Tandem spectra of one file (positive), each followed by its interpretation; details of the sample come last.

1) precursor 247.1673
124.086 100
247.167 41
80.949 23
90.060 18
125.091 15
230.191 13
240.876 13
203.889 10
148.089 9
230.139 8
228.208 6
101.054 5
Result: Best ion formula, uncertain: C12H19N6+. This scan alone may not settle the call. (p = 0.86). Retention 12.6 min.

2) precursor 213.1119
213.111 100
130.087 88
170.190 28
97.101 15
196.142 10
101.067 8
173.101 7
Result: Formula: undetermined. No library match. Retention 12.6 min.

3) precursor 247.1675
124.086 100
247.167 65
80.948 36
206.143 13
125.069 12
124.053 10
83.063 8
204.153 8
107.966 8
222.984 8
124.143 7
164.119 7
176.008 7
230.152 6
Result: Best ion formula, uncertain: C12H19N6+. (p = 0.88). Retention 12.6 min.

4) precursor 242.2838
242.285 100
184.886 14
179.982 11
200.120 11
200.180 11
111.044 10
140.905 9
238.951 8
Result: Best ion formula, uncertain: C16H36N+. Retention 12.6 min.

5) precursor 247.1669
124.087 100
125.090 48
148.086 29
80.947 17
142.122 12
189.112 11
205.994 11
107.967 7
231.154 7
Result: Best ion formula, uncertain: C12H19N6+. This scan alone may not settle the call. (p = 0.86). Retention 12.6 min.

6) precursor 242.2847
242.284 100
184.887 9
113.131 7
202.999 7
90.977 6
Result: The ion is C16H36N+. This scan alone may not settle the call. Retention 12.6 min.

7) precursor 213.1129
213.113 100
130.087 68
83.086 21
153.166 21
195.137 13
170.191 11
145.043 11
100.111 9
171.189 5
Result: Formula: undetermined. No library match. Retention 12.7 min.

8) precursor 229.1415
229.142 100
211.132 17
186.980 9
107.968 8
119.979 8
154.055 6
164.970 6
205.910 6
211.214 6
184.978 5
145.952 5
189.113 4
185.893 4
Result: Best ion formula, uncertain: C12H21O4+. This scan alone may not settle the call. Retention 12.7 min.

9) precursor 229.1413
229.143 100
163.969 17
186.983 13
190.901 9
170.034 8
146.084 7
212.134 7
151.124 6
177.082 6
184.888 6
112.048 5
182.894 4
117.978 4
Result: Best ion formula, uncertain: C12H21O4+. This scan alone may not settle the call. Retention 12.7 min.

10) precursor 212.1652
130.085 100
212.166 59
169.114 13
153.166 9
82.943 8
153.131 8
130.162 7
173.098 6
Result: Candidate ion formulas, none certain: C12H22NO2+ (score 0.30, explains 37%). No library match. Retention 12.7 min.

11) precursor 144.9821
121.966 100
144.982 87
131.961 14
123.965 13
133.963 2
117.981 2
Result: Likely inorganic or metal-containing ion. (p = 0.80). Retention 12.8 min.

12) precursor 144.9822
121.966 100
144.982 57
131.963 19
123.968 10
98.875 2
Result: Likely inorganic or metal-containing ion. (p = 0.80). Retention 12.9 min.

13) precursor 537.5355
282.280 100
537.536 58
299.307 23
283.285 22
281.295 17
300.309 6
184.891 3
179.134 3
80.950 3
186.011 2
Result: Best ion formula, uncertain: C34H69N2O2+. This scan alone may not settle the call. Retention 12.9 min.

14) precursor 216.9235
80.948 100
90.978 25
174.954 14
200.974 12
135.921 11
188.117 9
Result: Likely salt cluster ion: C2O2ClF3Na3+. This scan alone may not settle the call. (p = 0.95). Retention 12.9 min.

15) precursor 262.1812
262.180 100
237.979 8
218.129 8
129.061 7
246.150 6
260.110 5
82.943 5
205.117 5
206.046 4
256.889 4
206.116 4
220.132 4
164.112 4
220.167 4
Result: Best ion formula, uncertain: C16H24NO2+. This scan alone may not settle the call. Retention 12.9 min.

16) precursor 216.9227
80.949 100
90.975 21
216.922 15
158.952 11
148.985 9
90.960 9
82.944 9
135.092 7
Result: Likely salt cluster ion: C2O2ClF3Na3+. (p = 0.97). Retention 12.9 min.

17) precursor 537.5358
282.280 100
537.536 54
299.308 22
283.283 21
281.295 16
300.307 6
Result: Fragment formulas: 282.280 C18H36NO+, 281.295 C18H37N2+. Tentatively N-[2-(hexadecanoylamino)ethyl]hexadecanamide, CCCCCCCCCCCCCCCC(=O)NCCNC(=O)CCCCCCCCCCCCCCC or a related isomer (C34H68N2O2, [M+H]+). (p = 0.68). Retention 12.9 min.
Possible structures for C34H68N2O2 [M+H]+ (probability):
- N-[2-(hexadecanoylamino)ethyl]hexadecanamide, CCCCCCCCCCCCCCCC(=O)NCCNC(=O)CCCCCCCCCCCCCCC: 0.68
- something else: 0.32

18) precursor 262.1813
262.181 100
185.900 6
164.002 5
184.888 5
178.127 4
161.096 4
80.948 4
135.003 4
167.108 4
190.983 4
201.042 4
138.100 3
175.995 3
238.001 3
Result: Best ion formula, uncertain: C16H24NO2+. This scan alone may not settle the call. Retention 12.9 min.

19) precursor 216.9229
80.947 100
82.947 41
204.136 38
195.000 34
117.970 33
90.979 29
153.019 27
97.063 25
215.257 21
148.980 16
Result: Likely salt cluster ion: C2O2ClF3Na3+. This scan alone may not settle the call. (p = 0.95). Retention 12.9 min.

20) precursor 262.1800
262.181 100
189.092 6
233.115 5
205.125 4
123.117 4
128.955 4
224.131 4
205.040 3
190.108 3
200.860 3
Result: Best ion formula, uncertain: C16H24NO2+. Retention 13.0 min.

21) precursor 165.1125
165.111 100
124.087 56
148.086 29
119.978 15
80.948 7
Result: Neutral losses: NH3 to 148.086. Peaks explained: 148.086 C8H10N3+, 124.087 C6H10N3+. Best ion formula, uncertain: C8H13N4+. (p = 0.90). Retention 13.0 min.

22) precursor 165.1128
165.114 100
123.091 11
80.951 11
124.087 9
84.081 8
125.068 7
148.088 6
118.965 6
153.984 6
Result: Assigned ions: 124.087 C6H10N3+, 123.091 C7H11N2+, 84.081 C5H10N+. Best ion formula, uncertain: C8H13N4+. Retention 13.0 min.

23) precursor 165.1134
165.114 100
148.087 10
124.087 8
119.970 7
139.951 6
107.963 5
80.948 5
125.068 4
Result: Neutral losses: NH3 to 148.087. Main product ions: 148.087 C8H10N3+, 124.087 C6H10N3+. Best ion formula, uncertain: C8H13N4+. Retention 13.1 min.

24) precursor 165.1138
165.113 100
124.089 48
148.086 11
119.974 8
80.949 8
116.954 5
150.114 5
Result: Neutral losses: NH3 to 148.086. Best ion formula, uncertain: C8H13N4+. This scan alone may not settle the call. Retention 13.2 min.

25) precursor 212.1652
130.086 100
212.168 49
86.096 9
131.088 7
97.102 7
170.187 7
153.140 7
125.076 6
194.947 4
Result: C12H22NO2+; most likely C12H21NO2 as [M+H]+. No structure assigned. This scan alone may not settle the call. (p = 0.75). Retention 13.2 min.
Possible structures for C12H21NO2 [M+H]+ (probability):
- cyclohexyl piperidine-2-carboxylate, O=C(OC1CCCCC1)C1CCCCN1: 0.15
- 1-cyclohexylpiperidine-2-carboxylic acid, O=C(O)C1CCCCN1C1CCCCC1: 0.06
- something else: 0.79

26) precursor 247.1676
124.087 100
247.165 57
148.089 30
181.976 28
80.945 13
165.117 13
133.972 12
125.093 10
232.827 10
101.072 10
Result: Best ion formula, uncertain: C12H19N6+. This scan alone may not settle the call. (p = 0.86). Retention 13.2 min.

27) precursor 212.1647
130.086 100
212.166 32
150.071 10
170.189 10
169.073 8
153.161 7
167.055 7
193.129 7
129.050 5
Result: The ion is C12H22NO2+. This scan alone may not settle the call. (p = 0.97). Retention 13.3 min.
Possible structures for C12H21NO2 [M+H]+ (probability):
- 1-cyclohexylpiperidine-2-carboxylic acid, O=C(O)C1CCCCN1C1CCCCC1: 0.22
- 1-(cyclohexylamino)cyclopentane-1-carboxylic acid, O=C(O)C1(NC2CCCCC2)CCCC1: 0.18
- cyclohexyl piperidine-2-carboxylate, O=C(OC1CCCCC1)C1CCCCN1: 0.04
- something else: 0.56

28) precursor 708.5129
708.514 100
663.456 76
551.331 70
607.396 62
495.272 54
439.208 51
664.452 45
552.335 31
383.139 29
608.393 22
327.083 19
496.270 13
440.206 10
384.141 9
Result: Neutral losses: C2H7N to 663.456. Candidate ion formulas, none certain: C37H75NO9P+ (score 0.21, explains 73%). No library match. Retention 13.3 min.

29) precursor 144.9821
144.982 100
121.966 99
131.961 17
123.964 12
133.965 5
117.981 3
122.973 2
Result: Likely inorganic or metal-containing ion. (p = 0.80). Retention 13.4 min.

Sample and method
Acquired on: maXis
Run type: blank
Project: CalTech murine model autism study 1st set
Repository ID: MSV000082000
